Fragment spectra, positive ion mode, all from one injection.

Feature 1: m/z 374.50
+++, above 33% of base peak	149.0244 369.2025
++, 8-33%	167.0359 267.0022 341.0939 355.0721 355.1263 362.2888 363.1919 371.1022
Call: Reads as siloxane background ion. A better scan would help confirm this. RT = 793 s

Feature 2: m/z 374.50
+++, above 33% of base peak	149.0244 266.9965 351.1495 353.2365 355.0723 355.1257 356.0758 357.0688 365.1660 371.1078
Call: Reads as siloxane background ion. A better scan would help confirm this. RT = 794 s

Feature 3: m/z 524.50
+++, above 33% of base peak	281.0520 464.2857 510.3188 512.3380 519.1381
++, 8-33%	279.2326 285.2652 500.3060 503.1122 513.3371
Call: Reads as siloxane background ion. A better scan would help confirm this. RT = 794 s

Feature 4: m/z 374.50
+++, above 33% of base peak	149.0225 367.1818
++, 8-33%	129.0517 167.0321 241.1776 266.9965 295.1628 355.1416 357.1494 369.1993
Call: Reads as siloxane background ion. A better scan would help confirm this. RT = 794 s

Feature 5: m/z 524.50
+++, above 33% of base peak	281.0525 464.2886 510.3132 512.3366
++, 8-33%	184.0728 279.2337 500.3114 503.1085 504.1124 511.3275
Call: Reads as siloxane background ion. A better scan would help confirm this. RT = 795 s

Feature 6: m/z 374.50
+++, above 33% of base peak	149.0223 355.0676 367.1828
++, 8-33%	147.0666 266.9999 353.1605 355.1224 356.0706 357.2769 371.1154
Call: Reads as siloxane background ion. A better scan would help confirm this. RT = 795 s

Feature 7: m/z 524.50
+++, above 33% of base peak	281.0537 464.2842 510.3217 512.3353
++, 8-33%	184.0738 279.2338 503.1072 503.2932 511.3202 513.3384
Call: Reads as siloxane background ion. A better scan would help confirm this. RT = 795 s

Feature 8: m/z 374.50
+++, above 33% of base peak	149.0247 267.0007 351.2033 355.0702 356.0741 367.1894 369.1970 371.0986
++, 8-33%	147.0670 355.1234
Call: Reads as siloxane background ion. A better scan would help confirm this. RT = 796 s

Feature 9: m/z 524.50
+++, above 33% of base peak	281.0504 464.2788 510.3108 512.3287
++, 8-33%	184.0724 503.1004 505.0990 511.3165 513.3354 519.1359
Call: Reads as siloxane background ion. A better scan would help confirm this. RT = 796 s

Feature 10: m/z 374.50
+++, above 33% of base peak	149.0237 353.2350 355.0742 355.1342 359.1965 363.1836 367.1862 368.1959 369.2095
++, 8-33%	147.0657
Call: Reads as siloxane background ion. A better scan would help confirm this. RT = 797 s

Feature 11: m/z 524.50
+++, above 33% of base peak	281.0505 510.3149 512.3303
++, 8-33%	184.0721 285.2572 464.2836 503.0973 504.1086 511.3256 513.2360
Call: Reads as siloxane background ion. A better scan would help confirm this. RT = 797 s

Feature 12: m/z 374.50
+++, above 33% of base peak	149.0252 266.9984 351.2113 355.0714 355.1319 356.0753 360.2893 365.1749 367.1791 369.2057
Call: Reads as siloxane background ion. A better scan would help confirm this. RT = 797 s

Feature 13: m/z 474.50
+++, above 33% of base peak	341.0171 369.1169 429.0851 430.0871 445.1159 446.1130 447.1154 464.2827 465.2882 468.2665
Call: Reads as siloxane background ion. A better scan would help confirm this. RT = 797 s

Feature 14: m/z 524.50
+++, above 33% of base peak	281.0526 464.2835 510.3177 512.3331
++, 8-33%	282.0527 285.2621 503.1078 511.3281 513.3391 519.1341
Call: Reads as siloxane background ion. A better scan would help confirm this. RT = 797 s

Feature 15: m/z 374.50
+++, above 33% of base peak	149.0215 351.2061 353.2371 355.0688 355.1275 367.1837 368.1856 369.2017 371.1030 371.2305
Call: Reads as siloxane background ion. A better scan would help confirm this. RT = 798 s

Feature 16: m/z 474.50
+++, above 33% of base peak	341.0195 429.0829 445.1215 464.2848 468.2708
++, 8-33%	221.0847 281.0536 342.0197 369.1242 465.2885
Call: Reads as siloxane background ion. A better scan would help confirm this. RT = 798 s

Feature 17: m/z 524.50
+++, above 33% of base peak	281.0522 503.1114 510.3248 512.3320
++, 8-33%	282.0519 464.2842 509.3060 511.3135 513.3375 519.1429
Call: Reads as siloxane background ion. A better scan would help confirm this. RT = 798 s

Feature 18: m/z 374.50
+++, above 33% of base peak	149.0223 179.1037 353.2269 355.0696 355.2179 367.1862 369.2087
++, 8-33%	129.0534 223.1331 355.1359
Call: Reads as siloxane background ion. A better scan would help confirm this. RT = 799 s

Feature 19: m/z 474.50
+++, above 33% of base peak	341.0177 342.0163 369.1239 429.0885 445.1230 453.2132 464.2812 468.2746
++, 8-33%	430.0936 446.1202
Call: Reads as siloxane background ion. A better scan would help confirm this. RT = 799 s

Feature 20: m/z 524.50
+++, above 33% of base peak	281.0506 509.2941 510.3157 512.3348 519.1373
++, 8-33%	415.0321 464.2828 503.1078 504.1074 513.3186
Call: Reads as siloxane background ion. A better scan would help confirm this. RT = 799 s

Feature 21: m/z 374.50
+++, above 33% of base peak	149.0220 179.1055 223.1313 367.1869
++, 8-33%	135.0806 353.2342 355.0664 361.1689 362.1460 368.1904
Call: Reads as siloxane background ion. A better scan would help confirm this. RT = 799 s

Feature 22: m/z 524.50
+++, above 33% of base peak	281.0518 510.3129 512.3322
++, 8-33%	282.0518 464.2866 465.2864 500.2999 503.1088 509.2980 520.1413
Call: Reads as siloxane background ion. A better scan would help confirm this. RT = 799 s

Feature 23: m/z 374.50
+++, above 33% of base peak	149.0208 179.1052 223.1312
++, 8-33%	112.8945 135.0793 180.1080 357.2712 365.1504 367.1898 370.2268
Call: Reads as siloxane background ion. A better scan would help confirm this. RT = 800 s

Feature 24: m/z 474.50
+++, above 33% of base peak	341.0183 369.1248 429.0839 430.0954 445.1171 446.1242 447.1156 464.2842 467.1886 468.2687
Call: Reads as siloxane background ion. A better scan would help confirm this. RT = 800 s

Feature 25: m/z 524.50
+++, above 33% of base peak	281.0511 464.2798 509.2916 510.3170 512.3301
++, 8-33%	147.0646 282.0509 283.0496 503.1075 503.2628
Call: Reads as siloxane background ion. A better scan would help confirm this. RT = 800 s

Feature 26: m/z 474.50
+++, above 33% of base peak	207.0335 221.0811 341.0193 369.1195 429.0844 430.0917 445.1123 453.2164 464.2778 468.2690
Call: Reads as siloxane background ion. A better scan would help confirm this. RT = 801 s

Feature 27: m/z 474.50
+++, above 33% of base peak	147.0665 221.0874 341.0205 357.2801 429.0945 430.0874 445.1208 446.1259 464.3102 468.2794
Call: Reads as siloxane background ion. A better scan would help confirm this. RT = 801 s

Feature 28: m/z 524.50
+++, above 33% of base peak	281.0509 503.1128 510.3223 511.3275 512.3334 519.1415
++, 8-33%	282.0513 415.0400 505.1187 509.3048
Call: Reads as siloxane background ion. A better scan would help confirm this. RT = 801 s

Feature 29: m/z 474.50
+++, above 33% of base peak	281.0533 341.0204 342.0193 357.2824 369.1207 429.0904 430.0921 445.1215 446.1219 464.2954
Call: Reads as siloxane background ion. A better scan would help confirm this. RT = 802 s

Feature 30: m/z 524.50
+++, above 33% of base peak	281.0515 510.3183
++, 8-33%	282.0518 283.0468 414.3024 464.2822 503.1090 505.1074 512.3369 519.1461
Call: Reads as siloxane background ion. A better scan would help confirm this. RT = 802 s

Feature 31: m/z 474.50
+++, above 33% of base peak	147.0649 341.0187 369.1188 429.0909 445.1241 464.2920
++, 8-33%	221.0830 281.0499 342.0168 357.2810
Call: Reads as siloxane background ion. A better scan would help confirm this. RT = 803 s

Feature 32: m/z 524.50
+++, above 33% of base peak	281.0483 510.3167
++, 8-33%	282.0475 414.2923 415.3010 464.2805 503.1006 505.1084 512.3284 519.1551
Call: Reads as siloxane background ion. A better scan would help confirm this. RT = 803 s

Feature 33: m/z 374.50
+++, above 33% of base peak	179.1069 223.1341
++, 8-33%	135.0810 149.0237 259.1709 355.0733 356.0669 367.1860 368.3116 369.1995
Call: Reads as siloxane background ion. A better scan would help confirm this. RT = 803 s

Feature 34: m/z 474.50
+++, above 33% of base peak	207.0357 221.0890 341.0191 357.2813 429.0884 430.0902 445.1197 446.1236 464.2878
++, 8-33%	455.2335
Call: Reads as siloxane background ion. A better scan would help confirm this. RT = 803 s

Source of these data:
Species: Homo sapiens
Acquired on: TripleTOF 5600+
Method: SWATH positive mode
Clinical group: NASH without carcinoma
Material: serum
Project: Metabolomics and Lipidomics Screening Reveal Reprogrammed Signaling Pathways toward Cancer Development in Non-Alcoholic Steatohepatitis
